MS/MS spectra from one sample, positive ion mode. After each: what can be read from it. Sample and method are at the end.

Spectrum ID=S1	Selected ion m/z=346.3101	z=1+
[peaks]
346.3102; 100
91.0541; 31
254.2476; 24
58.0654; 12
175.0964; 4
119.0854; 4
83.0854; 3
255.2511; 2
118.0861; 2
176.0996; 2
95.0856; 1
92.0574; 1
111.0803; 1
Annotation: Tentatively CC(=O)CCCCCCCCCCCC[N+](C)(C)Cc1ccccc1 or a related isomer (C23H40NO, [M]+). Class: Benzene and substituted derivatives. Elutes at 5.6 min.
Peaks:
m/z 58.0654 C3H8N+
m/z 83.0854 C6H11+
m/z 91.0541 C7H7+
m/z 95.0856 C7H11+
m/z 111.0803 C7H11O+
m/z 119.0854 C9H11+
m/z 254.2476 C16H32NO+ (loss of C7H8)
m/z 346.3102 precursor
Chance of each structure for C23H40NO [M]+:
CC(=O)CCCCCCCCCCCC[N+](C)(C)Cc1ccccc1: 70%
not listed: 30%

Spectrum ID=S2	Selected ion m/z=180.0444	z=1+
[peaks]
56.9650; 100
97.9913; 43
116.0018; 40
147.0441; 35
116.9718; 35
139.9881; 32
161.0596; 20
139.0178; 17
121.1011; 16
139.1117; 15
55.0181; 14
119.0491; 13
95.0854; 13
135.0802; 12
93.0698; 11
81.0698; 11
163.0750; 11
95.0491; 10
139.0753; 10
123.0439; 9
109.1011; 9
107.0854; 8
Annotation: Fragments with one fitting formula: 55.0181 C3H3O+. Elutes at 5.9 min.

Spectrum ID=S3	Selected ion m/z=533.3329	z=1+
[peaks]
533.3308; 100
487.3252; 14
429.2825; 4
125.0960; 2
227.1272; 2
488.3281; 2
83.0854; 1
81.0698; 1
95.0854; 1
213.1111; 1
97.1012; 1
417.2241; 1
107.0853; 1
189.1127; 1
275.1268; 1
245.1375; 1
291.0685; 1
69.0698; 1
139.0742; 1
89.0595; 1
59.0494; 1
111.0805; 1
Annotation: Tentative composition C27H49O10+. Elutes at 5.6 min.
Peaks:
m/z 59.0494 C3H7O+
m/z 69.0698 C5H9+
m/z 81.0698 C6H9+
m/z 83.0854 C6H11+
m/z 89.0595 C4H9O2+
m/z 95.0854 C7H11+
m/z 97.1012 C7H13+
m/z 107.0853 C8H11+
m/z 111.0805 C7H11O+
m/z 125.0960 C8H13O+
m/z 189.1127 C9H17O4+
m/z 213.1111 C11H17O4+
m/z 227.1272 C12H19O4+
m/z 245.1375 C12H21O5+
m/z 275.1268 C16H19O4+
m/z 487.3252 C26H47O8+ (loss of CH2O2)
m/z 533.3308 precursor

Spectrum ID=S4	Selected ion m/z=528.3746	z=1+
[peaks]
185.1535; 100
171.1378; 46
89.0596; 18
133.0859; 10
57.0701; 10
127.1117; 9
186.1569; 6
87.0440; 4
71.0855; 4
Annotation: Fragments with one fitting formula: 171.1378 C10H19O2+, 133.0859 C6H13O3+, 127.1117 C8H15O+, 89.0596 C4H9O2+, 57.0701 C4H9+. Often a marker: 89.0596 (polyethylene glycol unit); isomers are possible. Candidate ion formulas, none certain: C25H54NO10+ (93% of fragment height). Elutes at 5.7 min.

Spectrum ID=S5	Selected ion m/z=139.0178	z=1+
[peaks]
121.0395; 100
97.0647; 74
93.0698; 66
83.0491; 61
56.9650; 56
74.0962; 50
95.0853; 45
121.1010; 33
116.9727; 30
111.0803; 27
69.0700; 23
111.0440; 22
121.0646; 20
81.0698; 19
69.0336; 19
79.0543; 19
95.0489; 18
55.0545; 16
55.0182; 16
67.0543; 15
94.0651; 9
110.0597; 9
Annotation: Fragments with one fitting formula: 55.0545 C4H7+. Elutes at 5.8 min.

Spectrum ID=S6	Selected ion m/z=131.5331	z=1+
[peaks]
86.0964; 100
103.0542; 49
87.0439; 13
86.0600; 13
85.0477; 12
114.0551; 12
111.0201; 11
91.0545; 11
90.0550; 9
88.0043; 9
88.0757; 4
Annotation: Unassigned. Elutes at 6.0 min.

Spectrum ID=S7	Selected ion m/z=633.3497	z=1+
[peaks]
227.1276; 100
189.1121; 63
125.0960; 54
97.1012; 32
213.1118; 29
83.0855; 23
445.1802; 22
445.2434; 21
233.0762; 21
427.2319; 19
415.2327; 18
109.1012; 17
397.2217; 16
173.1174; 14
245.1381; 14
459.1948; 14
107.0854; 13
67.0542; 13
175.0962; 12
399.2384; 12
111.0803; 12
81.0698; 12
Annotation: Fragments with one fitting formula: 173.1174 C9H17O3+, 125.0960 C8H13O+, 111.0803 C7H11O+, 109.1012 C8H13+, 107.0854 C8H11+, 97.1012 C7H13+, 83.0855 C6H11+, 81.0698 C6H9+, 67.0542 C5H7+. Candidate ion formulas, none certain: C32H49N4O9+ (91% of fragment height). Elutes at 5.6 min.

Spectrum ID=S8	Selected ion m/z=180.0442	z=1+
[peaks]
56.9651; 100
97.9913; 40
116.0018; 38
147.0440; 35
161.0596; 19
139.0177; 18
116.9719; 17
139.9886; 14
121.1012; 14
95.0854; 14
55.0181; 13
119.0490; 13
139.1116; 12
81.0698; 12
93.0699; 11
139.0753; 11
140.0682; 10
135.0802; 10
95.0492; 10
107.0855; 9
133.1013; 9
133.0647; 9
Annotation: Fragments with one fitting formula: 55.0181 C3H3O+. Elutes at 5.4 min.

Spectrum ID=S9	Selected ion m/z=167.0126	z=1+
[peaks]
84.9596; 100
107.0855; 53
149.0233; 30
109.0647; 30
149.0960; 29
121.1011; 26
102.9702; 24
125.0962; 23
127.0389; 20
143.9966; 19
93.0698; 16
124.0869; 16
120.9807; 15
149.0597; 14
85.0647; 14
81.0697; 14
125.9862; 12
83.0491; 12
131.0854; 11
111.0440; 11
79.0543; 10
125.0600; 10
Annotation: Reads as calcium adduct ion (CaC5H7N2O2+). This scan alone may not settle the call. Elutes at 5.6 min.

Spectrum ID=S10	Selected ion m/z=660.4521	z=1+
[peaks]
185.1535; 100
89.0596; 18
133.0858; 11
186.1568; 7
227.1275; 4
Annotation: Likely CCCCCCCCC(=O)OCCOCCOCCOCCOCCOCCOCCOCCOCCOCCOCCO (C31H62O13, [M+NH4]+). Elutes at 5.9 min.
Peaks:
m/z 89.0596 C4H9O2+
m/z 133.0858 C6H13O3+
m/z 185.1535 C11H21O2+
m/z 227.1275 C12H19O4+
Chance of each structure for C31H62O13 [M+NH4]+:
CCCCCCCCC(=O)OCCOCCOCCOCCOCCOCCOCCOCCOCCOCCOCCO: 71%
not listed: 29%

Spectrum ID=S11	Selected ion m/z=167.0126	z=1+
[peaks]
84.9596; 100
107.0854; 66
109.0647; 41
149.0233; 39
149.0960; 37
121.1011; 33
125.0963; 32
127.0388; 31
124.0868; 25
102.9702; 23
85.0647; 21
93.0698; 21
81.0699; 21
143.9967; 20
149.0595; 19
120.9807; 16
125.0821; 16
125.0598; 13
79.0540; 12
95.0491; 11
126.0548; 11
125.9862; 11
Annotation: Reads as calcium adduct ion (CaC5H7N2O2+). This scan alone may not settle the call. Elutes at 5.9 min.

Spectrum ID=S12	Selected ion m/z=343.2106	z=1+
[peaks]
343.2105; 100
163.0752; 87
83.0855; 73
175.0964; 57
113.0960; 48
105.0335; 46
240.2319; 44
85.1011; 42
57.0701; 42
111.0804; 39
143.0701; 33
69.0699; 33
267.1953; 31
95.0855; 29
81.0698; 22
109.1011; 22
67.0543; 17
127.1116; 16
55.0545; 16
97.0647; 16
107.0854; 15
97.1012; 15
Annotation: Tentative composition C18H31O6+. This scan alone may not settle the call. Elutes at 5.5 min.
Peaks:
m/z 55.0545 C4H7+
m/z 57.0701 C4H9+
m/z 67.0543 C5H7+
m/z 69.0699 C5H9+
m/z 81.0698 C6H9+
m/z 83.0855 C6H11+
m/z 85.1011 C6H13+
m/z 95.0855 C7H11+
m/z 97.0647 C6H9O+
m/z 97.1012 C7H13+
m/z 105.0335 C7H5O+
m/z 107.0854 C8H11+
m/z 109.1011 C8H13+
m/z 111.0804 C7H11O+
m/z 113.0960 C7H13O+
m/z 127.1116 C8H15O+
m/z 143.0701 C7H11O3+
m/z 163.0752 C10H11O2+
m/z 175.0964 C8H15O4+
m/z 267.1953 C16H27O3+ (loss of C2H4O3)
m/z 343.2105 precursor

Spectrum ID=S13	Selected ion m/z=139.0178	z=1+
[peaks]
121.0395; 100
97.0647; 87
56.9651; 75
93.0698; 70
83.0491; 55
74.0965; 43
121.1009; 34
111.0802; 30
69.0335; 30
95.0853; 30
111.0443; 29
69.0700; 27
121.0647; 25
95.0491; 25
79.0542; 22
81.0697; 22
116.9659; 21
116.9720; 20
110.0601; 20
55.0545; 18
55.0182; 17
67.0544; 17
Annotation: Fragments with one fitting formula: 55.0545 C4H7+. Elutes at 5.4 min.

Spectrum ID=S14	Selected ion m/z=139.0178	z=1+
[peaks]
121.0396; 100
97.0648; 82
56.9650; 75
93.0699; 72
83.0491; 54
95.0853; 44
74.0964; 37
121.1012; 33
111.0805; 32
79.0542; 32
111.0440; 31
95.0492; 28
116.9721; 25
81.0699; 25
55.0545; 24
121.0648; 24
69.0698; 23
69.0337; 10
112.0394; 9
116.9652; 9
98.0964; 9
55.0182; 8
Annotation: Fragments with one fitting formula: 55.0545 C4H7+. Elutes at 5.6 min.

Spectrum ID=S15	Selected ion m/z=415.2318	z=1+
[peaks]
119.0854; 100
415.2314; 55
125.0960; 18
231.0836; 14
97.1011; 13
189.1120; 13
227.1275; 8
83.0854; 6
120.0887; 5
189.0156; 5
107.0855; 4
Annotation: Tentative composition C21H35O8+. This scan alone may not settle the call. Elutes at 5.9 min.
Peaks:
m/z 83.0854 C6H11+
m/z 97.1011 C7H13+
m/z 107.0855 C8H11+
m/z 119.0854 C9H11+
m/z 125.0960 C8H13O+
m/z 189.1120 C9H17O4+
m/z 227.1275 C12H19O4+
m/z 415.2314 precursor

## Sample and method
Source given for the study: built environment
Acquired on: Q Exactive
Setting: office building
Method: C18 positive ESI Q Exactive Plus
Material: metal surface swab
Surface location: building_door_handle
Extract: 50% ethanol
Title: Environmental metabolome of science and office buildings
Keywords: built environment
